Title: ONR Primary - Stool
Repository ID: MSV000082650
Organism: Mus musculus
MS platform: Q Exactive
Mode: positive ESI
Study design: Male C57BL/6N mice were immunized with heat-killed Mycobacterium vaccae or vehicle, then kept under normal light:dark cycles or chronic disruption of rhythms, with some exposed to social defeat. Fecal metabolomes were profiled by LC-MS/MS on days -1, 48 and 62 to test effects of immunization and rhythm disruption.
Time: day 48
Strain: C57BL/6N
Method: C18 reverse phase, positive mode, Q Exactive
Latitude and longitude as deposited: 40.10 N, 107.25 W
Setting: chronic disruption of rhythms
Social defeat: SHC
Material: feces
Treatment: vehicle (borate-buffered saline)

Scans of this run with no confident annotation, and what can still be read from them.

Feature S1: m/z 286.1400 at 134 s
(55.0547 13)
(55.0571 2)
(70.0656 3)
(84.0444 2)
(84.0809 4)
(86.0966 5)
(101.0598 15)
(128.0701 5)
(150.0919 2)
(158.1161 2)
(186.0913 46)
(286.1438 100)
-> By mass alone: 101.0598 C5H9O2+, 86.0966 C5H12N+, 84.0809 C5H10N+, 70.0656 C4H8N+, 55.0547 C4H7+.

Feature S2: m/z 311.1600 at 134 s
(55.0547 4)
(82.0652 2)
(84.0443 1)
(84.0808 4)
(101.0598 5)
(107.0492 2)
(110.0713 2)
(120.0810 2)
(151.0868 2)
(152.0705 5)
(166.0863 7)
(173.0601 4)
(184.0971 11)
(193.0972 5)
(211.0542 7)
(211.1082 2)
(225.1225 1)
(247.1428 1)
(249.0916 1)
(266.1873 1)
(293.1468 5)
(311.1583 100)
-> By mass alone: 152.0705 C8H10NO2+, 120.0810 C8H10N+, 110.0713 C5H8N3+, 107.0492 C7H7O+, 101.0598 C5H9O2+, 84.0808 C5H10N+, 82.0652 C5H8N+, 55.0547 C4H7+. Commonly read as 120.0810 (phenylalanine immonium), 110.0713 (histidine immonium), 84.0808 (lysine or pipecolate immonium), though other structures fit.

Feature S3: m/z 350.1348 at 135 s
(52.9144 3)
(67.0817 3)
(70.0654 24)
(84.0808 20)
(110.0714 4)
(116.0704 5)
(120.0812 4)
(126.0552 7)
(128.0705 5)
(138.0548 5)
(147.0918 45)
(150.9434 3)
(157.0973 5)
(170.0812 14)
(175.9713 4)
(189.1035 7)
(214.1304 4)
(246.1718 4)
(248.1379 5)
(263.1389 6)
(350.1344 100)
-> By mass alone: 170.0812 C8H12NO3+, 147.0918 C9H11N2+, 138.0548 C7H8NO2+, 128.0705 C6H10NO2+, 126.0552 C6H8NO2+, 116.0704 C5H10NO2+, 84.0808 C5H10N+, 70.0654 C4H8N+. Commonly read as 84.0808 (lysine or pipecolate immonium), 70.0654 (proline immonium), though other structures fit. Candidate ion formulas, none certain: C16H20N3O6+ 0.24.

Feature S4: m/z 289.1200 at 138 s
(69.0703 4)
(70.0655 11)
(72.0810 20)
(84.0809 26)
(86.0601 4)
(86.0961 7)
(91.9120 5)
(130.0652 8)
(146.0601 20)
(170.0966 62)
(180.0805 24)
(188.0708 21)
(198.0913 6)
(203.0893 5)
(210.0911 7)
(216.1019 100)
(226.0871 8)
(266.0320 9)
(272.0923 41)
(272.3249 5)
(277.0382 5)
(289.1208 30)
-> By mass alone: 170.0966 C12H12N+, 130.0652 C9H8N+, 86.0961 C5H12N+, 84.0809 C5H10N+, 72.0810 C4H10N+, 70.0655 C4H8N+. Commonly read as 84.0809 (lysine or pipecolate immonium), though other structures fit.

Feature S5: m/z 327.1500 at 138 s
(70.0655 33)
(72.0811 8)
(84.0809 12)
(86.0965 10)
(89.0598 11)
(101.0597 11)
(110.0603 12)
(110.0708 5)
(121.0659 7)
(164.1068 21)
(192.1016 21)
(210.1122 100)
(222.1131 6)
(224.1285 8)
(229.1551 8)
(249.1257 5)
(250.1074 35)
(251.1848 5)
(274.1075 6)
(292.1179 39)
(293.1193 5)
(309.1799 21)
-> By mass alone: 164.1068 C10H14NO+, 110.0603 C6H8NO+, 101.0597 C5H9O2+, 89.0598 C4H9O2+, 86.0965 C5H12N+, 84.0809 C5H10N+, 72.0811 C4H10N+, 70.0655 C4H8N+. Commonly read as 70.0655 (proline immonium), though other structures fit.

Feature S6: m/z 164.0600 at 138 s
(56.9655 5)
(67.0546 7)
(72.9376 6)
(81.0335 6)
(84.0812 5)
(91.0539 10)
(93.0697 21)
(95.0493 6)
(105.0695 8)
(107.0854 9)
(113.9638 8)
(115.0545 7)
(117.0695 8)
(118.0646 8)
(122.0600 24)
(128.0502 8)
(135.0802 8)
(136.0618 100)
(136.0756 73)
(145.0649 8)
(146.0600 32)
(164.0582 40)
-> By mass alone: 115.0545 C9H7+, 95.0493 C6H7O+, 84.0812 C5H10N+.

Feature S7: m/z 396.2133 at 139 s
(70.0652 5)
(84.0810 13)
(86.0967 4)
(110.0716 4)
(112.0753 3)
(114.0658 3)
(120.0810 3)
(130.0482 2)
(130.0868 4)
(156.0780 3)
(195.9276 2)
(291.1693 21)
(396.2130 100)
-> C19H30N3O6+; most likely C19H29N3O6 as [M+H]+. No structure assigned. A better scan would help confirm this.
Ranked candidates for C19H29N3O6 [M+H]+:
- Thr-Leu-Tyr, CC(C)CC(NC(=O)C(N)C(C)O)C(=O)NC(Cc1ccc(O)cc1)C(=O)O: 0.19
- Thr-Ile-Tyr, CCC(C)C(NC(=O)C(N)C(C)O)C(=O)NC(Cc1ccc(O)cc1)C(=O)O: 0.08
- not listed: 0.73

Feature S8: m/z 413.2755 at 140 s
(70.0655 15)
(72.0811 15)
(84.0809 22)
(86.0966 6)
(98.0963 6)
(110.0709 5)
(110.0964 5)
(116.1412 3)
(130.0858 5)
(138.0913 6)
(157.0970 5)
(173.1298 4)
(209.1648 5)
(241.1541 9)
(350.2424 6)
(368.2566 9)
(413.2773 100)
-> By mass alone: 157.0970 C7H13N2O2+, 138.0913 C8H12NO+, 110.0964 C7H12N+, 98.0963 C6H12N+, 86.0966 C5H12N+, 84.0809 C5H10N+, 72.0811 C4H10N+, 70.0655 C4H8N+. Commonly read as 86.0966 (leucine or isoleucine immonium), 84.0809 (lysine or pipecolate immonium), 70.0655 (proline immonium), though other structures fit. Candidate ion formulas, none certain: C20H37N4O5+ 0.64. Top candidate: [M+H]+ of C20H36N4O5.

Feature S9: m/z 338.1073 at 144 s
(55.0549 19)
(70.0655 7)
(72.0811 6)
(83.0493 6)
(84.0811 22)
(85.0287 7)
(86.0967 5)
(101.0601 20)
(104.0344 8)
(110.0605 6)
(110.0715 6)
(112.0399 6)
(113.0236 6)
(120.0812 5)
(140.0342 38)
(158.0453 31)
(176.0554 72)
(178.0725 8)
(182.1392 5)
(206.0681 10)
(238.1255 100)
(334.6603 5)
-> Precursor loses C6H10O5 to 176.0554, C6H12O6 to 158.0453. By mass alone: 140.0342 C6H6NO3+, 110.0715 C5H8N3+, 104.0344 C3H6NO3+, 101.0601 C5H9O2+, 85.0287 C4H5O2+, 84.0811 C5H10N+, 70.0655 C4H8N+, 55.0549 C4H7+. Commonly read as 84.0811 (lysine or pipecolate immonium), though other structures fit.

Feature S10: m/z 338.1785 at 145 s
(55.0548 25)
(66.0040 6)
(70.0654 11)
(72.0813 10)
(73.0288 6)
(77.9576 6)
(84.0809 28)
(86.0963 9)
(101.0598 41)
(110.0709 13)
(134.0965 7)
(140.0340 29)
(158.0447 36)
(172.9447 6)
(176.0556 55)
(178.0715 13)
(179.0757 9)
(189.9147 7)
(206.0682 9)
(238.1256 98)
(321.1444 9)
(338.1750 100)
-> By mass alone: 140.0340 C6H6NO3+, 110.0709 C5H8N3+, 101.0598 C5H9O2+, 86.0963 C5H12N+, 84.0809 C5H10N+, 72.0813 C4H10N+, 70.0654 C4H8N+, 55.0548 C4H7+. Commonly read as 84.0809 (lysine or pipecolate immonium), though other structures fit.

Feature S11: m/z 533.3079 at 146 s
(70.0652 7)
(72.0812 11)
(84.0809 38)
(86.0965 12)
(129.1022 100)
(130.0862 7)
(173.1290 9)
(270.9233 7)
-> By mass alone: 130.0862 C6H12NO2+, 129.1022 C6H13N2O+, 86.0965 C5H12N+, 84.0809 C5H10N+, 72.0812 C4H10N+, 70.0652 C4H8N+. Commonly read as 84.0809 (lysine or pipecolate immonium), though other structures fit. Candidate ion formulas, none certain: C26H41N6O6+ 0.27.

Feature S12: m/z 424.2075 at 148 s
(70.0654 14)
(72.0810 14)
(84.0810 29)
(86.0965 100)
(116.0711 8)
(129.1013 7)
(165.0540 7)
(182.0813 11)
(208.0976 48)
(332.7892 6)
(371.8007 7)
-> Ion formula probably C20H30N3O7+. This spectrum alone may not be enough to confirm it.
Ranked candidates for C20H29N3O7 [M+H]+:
- Ile-Tyr-Glu, CCC(C)C(N)C(=O)NC(Cc1ccc(O)cc1)C(=O)NC(CCC(=O)O)C(=O)O: 0.23
- Leu-Tyr-Glu, CC(C)CC(N)C(=O)NC(Cc1ccc(O)cc1)C(=O)NC(CCC(=O)O)C(=O)O: 0.04
- not listed: 0.73

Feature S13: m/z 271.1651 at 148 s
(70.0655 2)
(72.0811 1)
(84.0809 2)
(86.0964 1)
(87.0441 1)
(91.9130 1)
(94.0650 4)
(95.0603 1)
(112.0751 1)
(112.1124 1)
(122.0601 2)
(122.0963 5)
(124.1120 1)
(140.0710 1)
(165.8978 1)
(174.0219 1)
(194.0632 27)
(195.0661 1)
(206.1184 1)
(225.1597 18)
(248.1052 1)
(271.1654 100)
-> Precursor loses CH2O2 to 225.1597. Ion formula probably C13H23N2O4+. A better scan would help confirm this.

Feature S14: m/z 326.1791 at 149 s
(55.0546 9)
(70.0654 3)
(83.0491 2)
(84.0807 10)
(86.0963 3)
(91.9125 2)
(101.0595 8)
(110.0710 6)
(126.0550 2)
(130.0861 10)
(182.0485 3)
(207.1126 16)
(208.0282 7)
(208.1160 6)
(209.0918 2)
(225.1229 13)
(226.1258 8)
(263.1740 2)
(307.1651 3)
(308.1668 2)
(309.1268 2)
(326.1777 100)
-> By mass alone: 130.0861 C6H12NO2+, 126.0550 C6H8NO2+, 110.0710 C5H8N3+, 101.0595 C5H9O2+, 86.0963 C5H12N+, 84.0807 C5H10N+, 70.0654 C4H8N+, 55.0546 C4H7+. Commonly read as 110.0710 (histidine immonium), 86.0963 (leucine or isoleucine immonium), 84.0807 (lysine or pipecolate immonium), though other structures fit.

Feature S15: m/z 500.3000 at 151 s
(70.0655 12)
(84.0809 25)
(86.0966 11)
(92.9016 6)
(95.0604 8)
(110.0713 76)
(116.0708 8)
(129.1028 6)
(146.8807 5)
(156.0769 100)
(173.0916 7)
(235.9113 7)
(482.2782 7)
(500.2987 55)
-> By mass alone: 173.0916 C7H13N2O3+, 156.0769 C6H10N3O2+, 116.0708 C5H10NO2+, 110.0713 C5H8N3+, 95.0604 C5H7N2+, 86.0966 C5H12N+, 84.0809 C5H10N+, 70.0655 C4H8N+. Commonly read as 110.0713 (histidine immonium), 84.0809 (lysine or pipecolate immonium), though other structures fit.

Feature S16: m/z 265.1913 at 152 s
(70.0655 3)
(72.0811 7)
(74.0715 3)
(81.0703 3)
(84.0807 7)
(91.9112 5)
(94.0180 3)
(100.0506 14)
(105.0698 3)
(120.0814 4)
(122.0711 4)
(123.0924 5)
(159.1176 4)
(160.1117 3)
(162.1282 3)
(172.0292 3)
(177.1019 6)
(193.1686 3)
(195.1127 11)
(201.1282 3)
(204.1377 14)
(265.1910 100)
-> By mass alone: 160.1117 C11H14N+, 120.0814 C8H10N+, 105.0698 C8H9+, 84.0807 C5H10N+, 81.0703 C6H9+, 74.0715 C2H8N3+, 72.0811 C4H10N+, 70.0655 C4H8N+. Commonly read as 120.0814 (phenylalanine immonium), 84.0807 (lysine or pipecolate immonium), 70.0655 (proline immonium), though other structures fit.

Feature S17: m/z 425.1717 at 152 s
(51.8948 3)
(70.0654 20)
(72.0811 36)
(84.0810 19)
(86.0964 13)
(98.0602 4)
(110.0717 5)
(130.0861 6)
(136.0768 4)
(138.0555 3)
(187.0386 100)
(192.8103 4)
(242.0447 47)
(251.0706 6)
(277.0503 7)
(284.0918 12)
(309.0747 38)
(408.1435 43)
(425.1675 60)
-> By mass alone: 130.0861 C6H12NO2+, 86.0964 C5H12N+, 84.0810 C5H10N+, 72.0811 C4H10N+, 70.0654 C4H8N+. Commonly read as 84.0810 (lysine or pipecolate immonium), 70.0654 (proline immonium), though other structures fit. Candidate ion formulas, none certain: C23H25N2O6+ 0.31.

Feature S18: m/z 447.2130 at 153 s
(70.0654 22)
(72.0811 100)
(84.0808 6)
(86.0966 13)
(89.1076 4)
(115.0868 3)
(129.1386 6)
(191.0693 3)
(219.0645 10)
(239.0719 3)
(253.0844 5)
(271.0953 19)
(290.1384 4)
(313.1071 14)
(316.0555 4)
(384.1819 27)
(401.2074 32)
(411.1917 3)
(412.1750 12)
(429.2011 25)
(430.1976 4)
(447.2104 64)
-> Precursor loses CH2O2 to 401.2074. By mass alone: 129.1386 C7H17N2+, 86.0966 C5H12N+, 84.0808 C5H10N+, 72.0811 C4H10N+, 70.0654 C4H8N+. Commonly read as 70.0654 (proline immonium), though other structures fit. Candidate ion formulas, none certain: C23H31N2O7+ 0.83. Top candidate: [M+H]+ of C23H30N2O7.

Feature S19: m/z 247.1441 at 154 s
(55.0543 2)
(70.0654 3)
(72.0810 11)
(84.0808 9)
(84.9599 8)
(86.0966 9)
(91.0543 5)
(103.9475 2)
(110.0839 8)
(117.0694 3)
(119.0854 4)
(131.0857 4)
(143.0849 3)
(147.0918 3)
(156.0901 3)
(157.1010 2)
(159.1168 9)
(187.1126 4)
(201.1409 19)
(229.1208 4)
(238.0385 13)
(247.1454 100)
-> Ion formula probably C14H19N2O2+. A better scan would help confirm this.

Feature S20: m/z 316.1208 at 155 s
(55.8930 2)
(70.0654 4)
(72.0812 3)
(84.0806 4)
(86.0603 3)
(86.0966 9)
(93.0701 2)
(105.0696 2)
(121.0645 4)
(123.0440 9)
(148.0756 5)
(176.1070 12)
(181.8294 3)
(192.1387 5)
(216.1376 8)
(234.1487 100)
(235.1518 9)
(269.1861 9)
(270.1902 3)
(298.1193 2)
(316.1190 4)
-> Ion formula probably C14H22NO5S+.

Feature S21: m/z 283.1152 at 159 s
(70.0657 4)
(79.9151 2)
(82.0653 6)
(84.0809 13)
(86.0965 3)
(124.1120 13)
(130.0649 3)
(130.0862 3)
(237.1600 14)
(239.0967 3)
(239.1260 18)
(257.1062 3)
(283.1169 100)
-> Precursor loses CO2 to 239.1260. By mass alone: 130.0862 C6H12NO2+, 130.0649 C9H8N+, 124.1120 C8H14N+, 86.0965 C5H12N+, 84.0809 C5H10N+, 82.0653 C5H8N+, 70.0657 C4H8N+. Commonly read as 130.0649 (indole methylene), 86.0965 (leucine or isoleucine immonium), 84.0809 (lysine or pipecolate immonium), though other structures fit.

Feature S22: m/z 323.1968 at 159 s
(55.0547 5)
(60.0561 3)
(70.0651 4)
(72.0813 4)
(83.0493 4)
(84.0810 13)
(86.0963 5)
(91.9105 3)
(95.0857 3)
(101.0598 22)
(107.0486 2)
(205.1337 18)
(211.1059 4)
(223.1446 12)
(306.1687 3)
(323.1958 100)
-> By mass alone: 101.0598 C5H9O2+, 95.0857 C7H11+, 86.0963 C5H12N+, 84.0810 C5H10N+, 83.0493 C5H7O+, 72.0813 C4H10N+, 70.0651 C4H8N+, 55.0547 C4H7+. Commonly read as 86.0963 (leucine or isoleucine immonium), 84.0810 (lysine or pipecolate immonium), 70.0651 (proline immonium), though other structures fit. Candidate ion formulas, none certain: C17H27N2O4+ 0.83. Top candidate: [M+H]+ of C17H26N2O4.
